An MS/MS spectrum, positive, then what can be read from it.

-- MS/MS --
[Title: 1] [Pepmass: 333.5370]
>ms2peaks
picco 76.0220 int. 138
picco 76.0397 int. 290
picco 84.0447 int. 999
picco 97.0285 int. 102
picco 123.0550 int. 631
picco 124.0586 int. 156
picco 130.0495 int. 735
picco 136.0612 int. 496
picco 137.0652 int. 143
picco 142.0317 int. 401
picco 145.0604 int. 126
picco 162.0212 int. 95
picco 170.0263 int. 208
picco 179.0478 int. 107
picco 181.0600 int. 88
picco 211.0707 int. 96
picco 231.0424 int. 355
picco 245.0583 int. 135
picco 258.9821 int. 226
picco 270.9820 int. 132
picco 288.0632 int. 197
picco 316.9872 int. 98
By mass alone: 130.0495 C5H8NO3+, 123.0550 C6H7N2O+, 97.0285 C5H5O2+, 84.0447 C4H6NO+, 76.0397 C2H6NO2+. The spectrum may be mixed. Eluted at 5.9 min. Collision energy 30.

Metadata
Organism or sample type: Homo sapiens
Strain: RKO
Time: 72 h pyruvate deprivation
Material: colorectal cancer cells
Treatment: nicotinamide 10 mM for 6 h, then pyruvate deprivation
Method: positive mode, HSS T3 reversed phase
This injection: genotype: wild-type
Title: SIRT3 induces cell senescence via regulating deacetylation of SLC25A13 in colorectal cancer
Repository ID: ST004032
